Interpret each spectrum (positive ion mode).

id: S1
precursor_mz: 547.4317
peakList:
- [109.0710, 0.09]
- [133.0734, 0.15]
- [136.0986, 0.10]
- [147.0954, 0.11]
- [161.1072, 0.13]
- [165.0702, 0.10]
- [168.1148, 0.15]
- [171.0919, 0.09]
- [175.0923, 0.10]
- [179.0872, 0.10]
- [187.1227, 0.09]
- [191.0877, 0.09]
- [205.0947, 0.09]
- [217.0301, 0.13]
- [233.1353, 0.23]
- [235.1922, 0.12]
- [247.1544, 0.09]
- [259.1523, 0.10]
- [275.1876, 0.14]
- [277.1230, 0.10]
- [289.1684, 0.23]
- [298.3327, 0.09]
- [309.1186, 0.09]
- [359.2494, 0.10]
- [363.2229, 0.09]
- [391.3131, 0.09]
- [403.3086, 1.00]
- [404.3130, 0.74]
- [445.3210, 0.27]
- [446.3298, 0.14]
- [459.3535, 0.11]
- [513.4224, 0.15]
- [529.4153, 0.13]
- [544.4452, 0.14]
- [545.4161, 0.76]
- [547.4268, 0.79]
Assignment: By mass alone: 171.0919 C11H11N2+, 165.0702 C13H9+, 161.1072 C10H13N2+. tR 10.1 min.

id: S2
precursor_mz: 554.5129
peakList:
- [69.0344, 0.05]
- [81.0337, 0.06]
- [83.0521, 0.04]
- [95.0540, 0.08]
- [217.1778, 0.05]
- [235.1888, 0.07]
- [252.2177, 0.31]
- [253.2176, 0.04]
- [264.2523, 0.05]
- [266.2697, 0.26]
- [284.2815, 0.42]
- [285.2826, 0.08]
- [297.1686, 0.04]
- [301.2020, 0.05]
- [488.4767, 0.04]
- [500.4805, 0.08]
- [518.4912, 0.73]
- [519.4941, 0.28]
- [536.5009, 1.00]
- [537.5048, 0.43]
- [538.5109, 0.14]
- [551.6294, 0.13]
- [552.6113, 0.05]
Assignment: Precursor loses H2O to 536.5009, 2 H2O to 518.4912. By mass alone: 81.0337 C5H5O+. tR 10.2 min.

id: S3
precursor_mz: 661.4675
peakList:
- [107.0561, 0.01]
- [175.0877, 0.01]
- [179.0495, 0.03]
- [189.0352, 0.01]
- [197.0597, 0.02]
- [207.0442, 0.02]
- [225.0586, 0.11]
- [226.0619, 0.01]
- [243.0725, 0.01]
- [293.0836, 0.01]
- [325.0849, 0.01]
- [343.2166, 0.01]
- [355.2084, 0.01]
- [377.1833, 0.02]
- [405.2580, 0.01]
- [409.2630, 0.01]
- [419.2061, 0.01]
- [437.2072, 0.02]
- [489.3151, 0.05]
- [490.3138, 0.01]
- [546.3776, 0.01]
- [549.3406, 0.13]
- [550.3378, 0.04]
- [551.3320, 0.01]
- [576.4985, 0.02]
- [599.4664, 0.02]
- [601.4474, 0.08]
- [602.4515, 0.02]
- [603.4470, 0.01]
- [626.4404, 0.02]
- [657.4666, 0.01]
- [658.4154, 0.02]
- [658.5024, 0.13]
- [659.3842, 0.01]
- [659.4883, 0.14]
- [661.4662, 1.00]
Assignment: Best ion formula, uncertain: C37H66NaO8+. tR 10.2 min.

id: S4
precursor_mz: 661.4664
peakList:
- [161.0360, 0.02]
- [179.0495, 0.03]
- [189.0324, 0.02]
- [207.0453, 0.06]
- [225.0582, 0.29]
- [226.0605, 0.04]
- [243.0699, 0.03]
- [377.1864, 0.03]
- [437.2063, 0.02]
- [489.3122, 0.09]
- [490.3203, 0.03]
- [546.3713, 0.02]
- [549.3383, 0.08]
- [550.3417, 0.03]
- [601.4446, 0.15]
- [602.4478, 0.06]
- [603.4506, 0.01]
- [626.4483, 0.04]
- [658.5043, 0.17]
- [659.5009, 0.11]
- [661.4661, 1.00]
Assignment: Best ion formula, uncertain: C37H66NaO8+. tR 10.2 min.

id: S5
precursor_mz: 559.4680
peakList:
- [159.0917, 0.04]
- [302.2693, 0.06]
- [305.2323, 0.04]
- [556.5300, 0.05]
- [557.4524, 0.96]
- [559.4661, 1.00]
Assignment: Tentative formulas, best first: C31H63N2O6+ (49% of fragment height). tR 10.7 min.

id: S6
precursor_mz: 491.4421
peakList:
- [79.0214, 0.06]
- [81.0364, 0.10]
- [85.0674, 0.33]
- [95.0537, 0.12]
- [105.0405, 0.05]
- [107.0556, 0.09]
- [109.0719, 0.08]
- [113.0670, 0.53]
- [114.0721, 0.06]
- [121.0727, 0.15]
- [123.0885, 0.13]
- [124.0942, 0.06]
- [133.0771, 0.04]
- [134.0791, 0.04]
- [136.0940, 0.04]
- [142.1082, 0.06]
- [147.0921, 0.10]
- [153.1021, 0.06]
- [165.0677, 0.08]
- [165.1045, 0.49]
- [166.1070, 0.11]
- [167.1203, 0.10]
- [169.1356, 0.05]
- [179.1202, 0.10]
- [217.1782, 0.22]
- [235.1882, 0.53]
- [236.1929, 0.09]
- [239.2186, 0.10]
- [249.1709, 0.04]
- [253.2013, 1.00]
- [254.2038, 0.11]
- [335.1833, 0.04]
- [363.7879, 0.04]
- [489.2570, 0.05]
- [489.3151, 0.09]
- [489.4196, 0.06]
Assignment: By mass alone: 153.1021 C8H13N2O+, 142.1082 C5H12N5+. tR 10.8 min.

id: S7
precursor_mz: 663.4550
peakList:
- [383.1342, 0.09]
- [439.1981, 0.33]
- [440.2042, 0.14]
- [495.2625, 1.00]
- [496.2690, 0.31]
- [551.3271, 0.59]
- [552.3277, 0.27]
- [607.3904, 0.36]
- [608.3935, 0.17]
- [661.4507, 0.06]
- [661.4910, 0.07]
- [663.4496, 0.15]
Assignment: Ion formula C42H64O4P+; adduct and structure open. This scan alone may not settle the call. tR 11.0 min.

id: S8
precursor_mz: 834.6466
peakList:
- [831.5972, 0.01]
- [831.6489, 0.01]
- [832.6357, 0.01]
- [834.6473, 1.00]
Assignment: Best ion formula, uncertain: C47H89NNaO9+. This ion alone may not settle the call. tR 11.1 min.

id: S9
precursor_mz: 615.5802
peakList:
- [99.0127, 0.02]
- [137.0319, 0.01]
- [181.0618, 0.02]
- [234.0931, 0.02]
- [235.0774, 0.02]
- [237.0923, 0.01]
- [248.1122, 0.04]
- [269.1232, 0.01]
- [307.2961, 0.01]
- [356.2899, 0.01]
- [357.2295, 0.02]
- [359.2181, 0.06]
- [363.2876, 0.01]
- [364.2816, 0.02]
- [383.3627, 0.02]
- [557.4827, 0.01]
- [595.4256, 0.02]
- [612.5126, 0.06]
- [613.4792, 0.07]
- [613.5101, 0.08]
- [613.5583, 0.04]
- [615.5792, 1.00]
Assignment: Likely inorganic or metal-containing ion. This scan alone may not settle the call. tR 11.2 min.

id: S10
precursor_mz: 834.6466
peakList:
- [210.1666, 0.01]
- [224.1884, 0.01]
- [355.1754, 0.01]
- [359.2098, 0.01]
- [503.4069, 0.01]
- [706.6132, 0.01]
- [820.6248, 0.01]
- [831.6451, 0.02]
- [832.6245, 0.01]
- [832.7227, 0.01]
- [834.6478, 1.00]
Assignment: Best ion formula, uncertain: C47H89NNaO9+. This ion alone may not settle the call. tR 11.2 min.

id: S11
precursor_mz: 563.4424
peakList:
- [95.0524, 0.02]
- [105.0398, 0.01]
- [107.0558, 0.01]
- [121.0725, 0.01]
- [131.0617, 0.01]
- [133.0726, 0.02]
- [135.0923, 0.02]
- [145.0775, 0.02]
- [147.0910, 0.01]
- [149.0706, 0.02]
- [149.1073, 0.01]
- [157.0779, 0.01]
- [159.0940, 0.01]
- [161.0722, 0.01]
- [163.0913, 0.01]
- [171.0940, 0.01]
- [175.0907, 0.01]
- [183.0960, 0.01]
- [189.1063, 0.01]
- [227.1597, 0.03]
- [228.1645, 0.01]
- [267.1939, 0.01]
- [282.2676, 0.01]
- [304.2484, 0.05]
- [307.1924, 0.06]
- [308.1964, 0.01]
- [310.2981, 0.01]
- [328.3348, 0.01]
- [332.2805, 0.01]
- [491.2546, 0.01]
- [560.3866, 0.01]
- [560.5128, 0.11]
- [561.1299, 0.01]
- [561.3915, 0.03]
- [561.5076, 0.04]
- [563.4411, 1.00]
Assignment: By mass alone: 149.1073 C9H13N2+, 135.0923 C8H11N2+. tR 11.6 min.

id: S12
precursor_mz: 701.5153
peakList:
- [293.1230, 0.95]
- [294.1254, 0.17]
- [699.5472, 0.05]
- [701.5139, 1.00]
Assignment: Tentative formulas, best first: C38H73N2O7S+ (79% of fragment height). tR 12.0 min.

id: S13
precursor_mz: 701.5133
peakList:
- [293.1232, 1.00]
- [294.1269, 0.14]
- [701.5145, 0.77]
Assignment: Tentative formulas, best first: C38H73N2O7S+ (87% of fragment height). tR 12.1 min.

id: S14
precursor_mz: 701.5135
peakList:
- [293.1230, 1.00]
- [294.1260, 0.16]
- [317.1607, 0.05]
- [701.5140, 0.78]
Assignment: Tentative formulas, best first: C39H74O8P+ (81% of fragment height). If right, neutral C39H73O8P, [M+H]+. tR 12.1 min.

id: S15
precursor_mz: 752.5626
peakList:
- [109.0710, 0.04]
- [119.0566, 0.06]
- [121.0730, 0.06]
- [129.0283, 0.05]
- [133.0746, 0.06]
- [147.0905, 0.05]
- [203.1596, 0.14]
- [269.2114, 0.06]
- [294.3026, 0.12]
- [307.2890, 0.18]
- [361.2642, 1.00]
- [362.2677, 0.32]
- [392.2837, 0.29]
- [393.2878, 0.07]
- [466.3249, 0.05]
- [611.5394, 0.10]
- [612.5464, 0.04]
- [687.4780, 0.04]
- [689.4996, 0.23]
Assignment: Best ion formula, uncertain: C43H79NO7P+. This scan alone may not settle the call. tR 12.2 min.
Peaks:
  612.5464: C37H75NO3P+ loss of C6H4O4
  611.5394: C41H71O3+ loss of C2H8NO4P
  269.2114: C16H29O3+

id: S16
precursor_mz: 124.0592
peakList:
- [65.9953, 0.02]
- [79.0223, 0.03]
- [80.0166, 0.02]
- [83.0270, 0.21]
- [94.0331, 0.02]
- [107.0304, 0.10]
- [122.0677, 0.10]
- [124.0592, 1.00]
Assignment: Best ion formula, uncertain: C2H7N5Na+. This scan alone may not settle the call. tR 12.2 min.

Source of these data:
Organism or sample type: Sarcophyton glaucum
Mass spectrometer: maXis
Method: C18 reverse phase, ESI positive, maXis
Extract: dichloromethane-methanol (1:1)
Material: soft coral tissue, dried
Latitude and longitude as deposited: 7.54 N, 134.47 E
Genotype: clade D
Project: Sarcophyton coral samples from Palau
